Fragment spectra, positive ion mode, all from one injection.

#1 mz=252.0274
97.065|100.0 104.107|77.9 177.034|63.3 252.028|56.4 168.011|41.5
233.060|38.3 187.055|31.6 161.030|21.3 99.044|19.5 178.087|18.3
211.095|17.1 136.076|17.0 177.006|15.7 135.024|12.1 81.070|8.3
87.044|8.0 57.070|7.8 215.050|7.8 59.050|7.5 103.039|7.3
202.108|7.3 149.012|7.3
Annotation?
Small ions: 103.039 C4H7O3+, 97.065 C6H9O+, 87.044 C4H7O2+, 59.050 C3H7O+, 57.070 C4H9+. RT = 32 s

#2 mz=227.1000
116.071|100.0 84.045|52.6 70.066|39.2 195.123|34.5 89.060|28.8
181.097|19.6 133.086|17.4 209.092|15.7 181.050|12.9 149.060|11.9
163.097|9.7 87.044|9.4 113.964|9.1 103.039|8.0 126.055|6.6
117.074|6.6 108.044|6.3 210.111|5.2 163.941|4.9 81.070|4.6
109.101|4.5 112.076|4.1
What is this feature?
Small ions: 133.086 C6H13O3+, 116.071 C5H10NO2+, 103.039 C4H7O3+, 89.060 C4H9O2+, 87.044 C4H7O2+, 84.045 C4H6NO+, 70.066 C4H8N+. Possible markers: 133.086 (polyethylene glycol unit), 89.060 (polyethylene glycol unit), 84.045 (glutamate or glutamine fragment). RT = 37 s

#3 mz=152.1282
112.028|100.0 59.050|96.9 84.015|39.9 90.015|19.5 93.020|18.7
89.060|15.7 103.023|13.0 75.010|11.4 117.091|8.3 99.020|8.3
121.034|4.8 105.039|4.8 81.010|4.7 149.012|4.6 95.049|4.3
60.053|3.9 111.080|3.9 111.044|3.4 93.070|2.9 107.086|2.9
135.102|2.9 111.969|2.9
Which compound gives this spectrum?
Ion C6H18NO3+, likely [M+NH4]+ of C6H14O3; structure open. Some main peaks are unassigned, so the spectrum may be mixed. RT = 47 s

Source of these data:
Species: Homo sapiens
Mass spectrometer: Q Exactive
Study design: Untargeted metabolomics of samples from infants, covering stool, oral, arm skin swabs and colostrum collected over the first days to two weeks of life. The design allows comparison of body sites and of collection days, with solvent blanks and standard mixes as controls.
Extract: ethanol-water (9:1)
Material: feces
Time: day 4
Method: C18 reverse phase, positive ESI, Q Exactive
Keywords: SEED, untargeted metabolomics, fecal
Repository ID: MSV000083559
